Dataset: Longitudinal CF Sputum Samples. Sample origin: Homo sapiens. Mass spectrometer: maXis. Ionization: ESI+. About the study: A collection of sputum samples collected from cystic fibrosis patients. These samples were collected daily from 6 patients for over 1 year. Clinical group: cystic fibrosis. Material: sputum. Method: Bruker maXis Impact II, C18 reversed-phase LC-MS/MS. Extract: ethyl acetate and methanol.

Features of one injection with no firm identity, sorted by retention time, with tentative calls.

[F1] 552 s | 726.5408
m=723.555 i=8
m=685.422 i=7
m=669.496 i=14
m=669.445 i=22
m=668.502 i=8 (C38H71NO6P+ (loss of C3H6O))
m=666.482 i=9
m=587.540 i=12 (C39H71O3+ (loss of C2H6NO4P))
m=586.522 i=12
m=585.526 i=16
m=545.506 i=7
m=545.457 i=24 (C35H61O4+ (loss of C6H16NO3P))
m=544.506 i=9
m=542.485 i=10
m=523.485 i=8 (C37H63O+)
m=460.282 i=9 (C23H43NO6P+)
m=365.262 i=6
m=364.292 i=9
m=364.262 i=14 (C18H39NO4P+)
m=363.287 i=11
m=362.271 i=6
m=361.273 i=23 (C23H37O3+)
m=339.282 i=7
m=338.274 i=27
m=337.272 i=79
m=184.074 i=100
m=146.981 i=21
m=107.085 i=7 (C8H11+)
m=93.070 i=7 (C7H9+)
Ion formula probably C41H77NO7P+. Likely class: Glycerophospholipids. Confidence 0.79.

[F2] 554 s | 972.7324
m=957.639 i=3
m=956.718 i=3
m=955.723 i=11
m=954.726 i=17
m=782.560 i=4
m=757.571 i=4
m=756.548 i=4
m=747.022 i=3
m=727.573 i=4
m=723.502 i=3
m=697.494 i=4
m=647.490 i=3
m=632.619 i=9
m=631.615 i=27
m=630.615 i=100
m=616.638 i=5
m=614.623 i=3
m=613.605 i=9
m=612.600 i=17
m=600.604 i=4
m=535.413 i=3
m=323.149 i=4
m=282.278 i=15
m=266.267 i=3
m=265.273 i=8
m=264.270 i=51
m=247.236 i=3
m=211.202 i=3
Ion formula C54H102NO13+; adduct and structure open.

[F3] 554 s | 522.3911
m=522.384 i=6
m=519.274 i=6
m=510.382 i=6
m=481.238 i=6
m=449.354 i=9
m=448.355 i=10 (C24H51NO4P+ (loss of C3H6O2))
m=448.278 i=6
m=441.164 i=6
m=404.119 i=7
m=368.383 i=55
m=352.380 i=6
m=352.287 i=8
m=351.386 i=25
m=350.378 i=100 (C24H48N+ (loss of C3H9O6P))
m=348.369 i=10
m=333.254 i=6
m=322.294 i=8
m=264.273 i=11
m=252.268 i=8 (C17H34N+)
m=185.072 i=6
m=184.071 i=9
m=155.014 i=10
m=138.052 i=12
m=121.101 i=9 (C9H13+)
Ion formula probably C27H57NO6P+. A better scan would help confirm this. Confidence 0.83.

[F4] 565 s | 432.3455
m=374.177 i=7
m=292.163 i=5
m=230.978 i=5
m=229.005 i=5
m=194.998 i=4
m=190.095 i=4
m=188.151 i=5
m=184.079 i=10
m=177.057 i=5
m=167.052 i=5
m=166.049 i=100 (C8H8NO3+)
m=160.083 i=5
m=143.002 i=4
m=139.061 i=12
m=138.056 i=50 (C7H8NO2+)
Ion formula C27H46NO3+; adduct and structure open. A better scan would help confirm this. Confidence 0.95.

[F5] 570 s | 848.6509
m=848.648 i=15 (C50H91NO7P+ (precursor))
m=846.620 i=7
m=845.670 i=5
m=845.607 i=10
m=844.576 i=6
m=809.000 i=6
m=808.009 i=10
m=792.617 i=5
m=787.634 i=5 (C49H88O5P+ (loss of CH3NO2))
m=787.554 i=8
m=783.559 i=6
m=782.574 i=19
m=780.557 i=16
m=732.561 i=6
m=721.483 i=7
m=661.602 i=5
m=626.541 i=5
m=600.518 i=11
m=550.301 i=5
m=502.336 i=6
m=468.085 i=6
m=275.977 i=6
m=268.001 i=6 (C10H7NO6P+)
m=185.078 i=5
m=184.074 i=100
m=175.137 i=5
m=157.101 i=5 (C12H13+)
m=147.984 i=5
Likely formula C50H90NO7P ([M+H]+, ion C50H91NO7P+). Likely class: Glycerophospholipids. Confidence 0.74.

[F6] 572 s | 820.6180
m=820.617 i=10 (C48H87NO7P+ (precursor))
m=818.604 i=13
m=817.593 i=3
m=803.650 i=2
m=765.472 i=2
m=761.539 i=12
m=760.522 i=5
m=759.520 i=8
m=756.554 i=5
m=698.486 i=3
m=695.516 i=2
m=639.480 i=4
m=637.555 i=2
m=635.544 i=3
m=615.560 i=3
m=613.554 i=5 (C41H73O3+)
m=613.506 i=2
m=496.938 i=2
m=463.218 i=2
m=427.260 i=3
m=293.213 i=4
m=185.082 i=7
m=184.074 i=100
m=165.001 i=2
m=154.132 i=3
m=146.981 i=9
m=123.121 i=2
m=104.111 i=3
A weak lead: PC O-40:6, C48H86NO7P, [M+H]+. Confidence 0.58.

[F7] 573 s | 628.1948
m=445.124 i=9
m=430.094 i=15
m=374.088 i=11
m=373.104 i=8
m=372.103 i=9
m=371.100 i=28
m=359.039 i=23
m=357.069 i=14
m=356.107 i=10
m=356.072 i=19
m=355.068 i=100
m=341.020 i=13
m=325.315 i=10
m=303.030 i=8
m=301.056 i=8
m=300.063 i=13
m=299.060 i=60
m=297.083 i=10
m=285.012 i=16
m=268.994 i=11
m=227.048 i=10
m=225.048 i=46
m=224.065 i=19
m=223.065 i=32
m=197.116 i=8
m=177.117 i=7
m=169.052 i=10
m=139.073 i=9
Reads as siloxane background ion. Confidence 0.95.

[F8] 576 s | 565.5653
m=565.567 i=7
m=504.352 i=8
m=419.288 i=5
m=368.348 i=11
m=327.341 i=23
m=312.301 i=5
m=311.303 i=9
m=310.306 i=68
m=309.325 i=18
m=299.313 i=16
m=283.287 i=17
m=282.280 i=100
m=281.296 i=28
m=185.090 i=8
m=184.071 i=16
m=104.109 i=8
Ion formula C36H73N2O2+; adduct and structure open. A better scan would help confirm this.

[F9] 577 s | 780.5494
m=780.550 i=31 (C42H80NNaO8P+ (precursor))
m=725.505 i=2
m=724.494 i=8
m=723.491 i=23 (C39H73NaO8P+ (loss of C3H7N))
m=722.477 i=13
m=721.476 i=23 (C39H71NaO8P+ (loss of C3H9N))
m=601.504 i=1
m=600.504 i=6
m=599.497 i=21
m=598.486 i=9
m=597.483 i=24
m=595.472 i=1
m=578.518 i=4
m=577.519 i=8 (C37H69O4+)
m=576.502 i=3
m=575.503 i=9
m=467.258 i=2
m=465.240 i=1
m=185.077 i=3
m=184.073 i=100
m=164.991 i=4
m=147.986 i=1
m=146.982 i=40 (C2H5NaO4P+)
m=86.097 i=3
Ion formula probably C42H80NNaO8P+. Likely class: Glycerophospholipids. Confidence 0.62.

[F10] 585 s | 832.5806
m=832.587 i=21 (C46H84NNaO8P+ (precursor))
m=830.564 i=14
m=816.582 i=9
m=777.537 i=16
m=774.587 i=9
m=773.514 i=33
m=771.481 i=10
m=771.401 i=10
m=653.553 i=10
m=651.524 i=9
m=650.500 i=10
m=649.517 i=25
m=627.547 i=7
m=493.290 i=8
m=492.475 i=15
m=478.310 i=8
m=477.508 i=8
m=429.085 i=7
m=355.065 i=8
m=264.286 i=13
m=241.164 i=8
m=236.298 i=10
m=236.237 i=23 (C16H30N+)
m=185.070 i=8
m=184.074 i=100
m=162.957 i=7
m=109.103 i=7
m=97.101 i=15 (C7H13+)
Ion formula probably C46H84NNaO8P+. Likely class: Glycerophospholipids. Confidence 0.68.

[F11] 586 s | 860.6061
m=857.564 i=2
m=845.621 i=2
m=844.608 i=3
m=843.597 i=11
m=842.594 i=26
m=680.557 i=5
m=676.533 i=2
m=587.552 i=2
m=537.497 i=3
m=536.500 i=2
m=520.496 i=13
m=519.494 i=31
m=518.493 i=100 (C34H64NO2+)
m=502.493 i=3
m=501.485 i=10
m=500.485 i=14
m=489.493 i=8
m=488.487 i=11
m=305.984 i=4
m=280.262 i=12 (C18H34NO+)
m=264.258 i=3
m=263.256 i=17
m=262.252 i=76 (C18H32N+)
m=251.256 i=2
m=250.254 i=5
m=185.079 i=2
m=184.074 i=9
m=107.084 i=2
A weak lead: Hex2Cer 34:2;O2, C46H85NO13, [M+H]+. A better scan would help confirm this. Confidence 0.63.

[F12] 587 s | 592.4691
m=592.467 i=67 (C32H67NO6P+ (precursor))
m=590.435 i=5
m=574.449 i=8
m=554.472 i=5
m=537.304 i=4
m=507.419 i=4
m=381.331 i=4
m=351.157 i=5
m=338.340 i=3
m=291.227 i=4
m=185.085 i=5
m=184.071 i=30
m=149.133 i=6 (C11H17+)
m=135.109 i=5
m=129.057 i=4
m=125.000 i=10 (C2H6O4P+)
m=106.139 i=4
m=104.129 i=4
m=104.108 i=100 (C5H14NO+)
m=97.100 i=5 (C7H13+)
m=86.097 i=16 (C5H12N+)
A weak lead: LPC O-24:1, C32H66NO6P, [M+H]+. A better scan would help confirm this. Confidence 0.69.

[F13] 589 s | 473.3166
m=471.365 i=2
m=471.095 i=2
m=418.283 i=3
m=417.259 i=10
m=363.205 i=2
m=362.192 i=11
m=361.301 i=2
m=361.193 i=100 (C21H30O3P+ (loss of C8H16))
m=323.139 i=2
m=307.143 i=2
m=306.128 i=11
m=305.128 i=63
m=251.072 i=2
m=250.072 i=9
m=249.068 i=37 (C13H14O3P+)
m=174.041 i=2
m=171.014 i=2
m=155.029 i=2
m=95.084 i=2
Likely formula C29H45O3P ([M+H]+, ion C29H46O3P+). Likely class: Benzene and substituted derivatives. A better scan would help confirm this. Confidence 0.86.
Candidates for C29H45O3P [M+H]+, with the chance of each: 24% bis(2,4-ditert-butylphenyl) methyl phosphite, COP(Oc1ccc(C(C)(C)C)cc1C(C)(C)C)Oc1ccc(C(C)(C)C)cc1C(C)(C)C; 7% CC(C)(C)c1ccc(OP(C)(=O)Oc2ccc(C(C)(C)C)cc2C(C)(C)C)c(C(C)(C)C)c1; 3% Cc1cc(C(C)(C)C)c(OP(O)Oc2ccc(C(C)(C)C)cc2C(C)(C)C)c(C(C)(C)C)c1; 66% something else

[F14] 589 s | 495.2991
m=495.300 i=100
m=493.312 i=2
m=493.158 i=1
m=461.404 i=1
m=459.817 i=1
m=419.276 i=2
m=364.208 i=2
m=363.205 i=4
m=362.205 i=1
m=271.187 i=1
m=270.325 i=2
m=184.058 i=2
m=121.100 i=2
Ion formula C29H45NaO3P+; adduct and structure open. This ion alone may not settle the call.

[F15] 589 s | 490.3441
m=488.295 i=1
m=481.265 i=1
m=474.316 i=2
m=473.318 i=5 (C29H46O3P+ (loss of NH3))
m=419.270 i=3
m=418.253 i=7
m=417.254 i=24 (C25H38O3P+ (loss of C4H11N))
m=362.198 i=17
m=361.192 i=100 (C21H30O3P+ (loss of C8H19N))
m=361.151 i=2
m=318.683 i=1
m=307.126 i=1
m=306.159 i=2
m=306.128 i=3
m=305.131 i=40 (C17H22O3P+ (loss of C12H27N))
m=251.090 i=1
m=249.072 i=7
m=243.065 i=1
m=147.117 i=2
Ion formula probably C29H49NO3P+. Likely class: Benzene and substituted derivatives. A better scan would help confirm this. Confidence 0.77.
Candidates for C29H45O3P [M+NH4]+, with the chance of each: 29% bis(2,4-ditert-butylphenyl) methyl phosphite, COP(Oc1ccc(C(C)(C)C)cc1C(C)(C)C)Oc1ccc(C(C)(C)C)cc1C(C)(C)C; 8% CC(C)(C)c1ccc(OP(C)(=O)Oc2ccc(C(C)(C)C)cc2C(C)(C)C)c(C(C)(C)C)c1; 63% something else

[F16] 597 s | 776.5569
m=774.622 i=2
m=773.629 i=6
m=773.522 i=2
m=772.615 i=3
m=732.492 i=2
m=731.499 i=3
m=730.489 i=4
m=729.489 i=2
m=721.486 i=5
m=719.445 i=2
m=635.540 i=3
m=597.479 i=7
m=575.497 i=3
m=392.296 i=4
m=390.275 i=6 (C20H41NO4P+)
m=389.307 i=5
m=388.294 i=3
m=387.291 i=9
m=386.276 i=3
m=385.272 i=22
m=361.273 i=9 (C23H37O3+)
m=307.297 i=4
m=185.075 i=11
m=184.073 i=100
m=164.006 i=2
m=146.983 i=6
m=135.119 i=2
m=119.087 i=3
Ion formula probably C45H79NO7P+. Likely class: Glycerophospholipids. Confidence 0.64.

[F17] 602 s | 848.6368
m=846.635 i=20
m=845.618 i=7
m=831.601 i=12
m=830.596 i=20
m=809.042 i=5
m=808.005 i=11
m=794.614 i=5
m=789.392 i=6
m=788.557 i=12 (C43H81O10P+•)
m=783.576 i=10 (C44H82NO8P+•)
m=782.582 i=10
m=781.558 i=9
m=780.543 i=9
m=723.501 i=10
m=667.465 i=7
m=581.487 i=7
m=507.498 i=20
m=506.494 i=57 (C33H64NO2+)
m=488.475 i=8
m=268.264 i=11
m=259.998 i=7
m=251.251 i=20
m=250.256 i=63
m=238.254 i=7
m=184.073 i=100
m=146.980 i=9
m=135.118 i=5
m=123.116 i=5 (C9H15+)
A weak lead: PS 40:0, C46H90NO10P, [M+H]+. Confidence 0.56.

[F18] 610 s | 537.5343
m=537.534 i=2 (C34H69N2O2+ (precursor))
m=393.295 i=1
m=310.316 i=1
m=300.308 i=4
m=299.304 i=19
m=284.285 i=1
m=283.283 i=21
m=282.337 i=1
m=282.279 i=100 (C18H36NO+)
m=281.293 i=14
m=254.244 i=3
m=121.065 i=1
m=97.104 i=1
[M+H]+ of C34H68N2O2; a weak lead is N-[2-(hexadecanoylamino)ethyl]hexadecanamide, CCCCCCCCCCCCCCCC(=O)NCCNC(=O)CCCCCCCCCCCCCCC or something close to it. A better scan would help confirm this. Confidence 0.70.
Candidates for C34H68N2O2 [M+H]+, with the chance of each: 70% N-[2-(hexadecanoylamino)ethyl]hexadecanamide, CCCCCCCCCCCCCCCC(=O)NCCNC(=O)CCCCCCCCCCCCCCC; 30% something else

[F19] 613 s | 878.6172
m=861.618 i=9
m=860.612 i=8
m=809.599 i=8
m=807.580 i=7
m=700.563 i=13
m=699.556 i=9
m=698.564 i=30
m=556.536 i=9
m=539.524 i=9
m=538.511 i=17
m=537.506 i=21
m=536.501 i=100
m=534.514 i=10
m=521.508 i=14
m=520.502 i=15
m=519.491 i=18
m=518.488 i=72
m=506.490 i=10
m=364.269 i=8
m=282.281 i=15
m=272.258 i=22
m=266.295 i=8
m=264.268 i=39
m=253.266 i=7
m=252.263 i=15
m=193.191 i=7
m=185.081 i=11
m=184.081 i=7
Ion formula C46H88NO14+; adduct and structure open. A better scan would help confirm this.
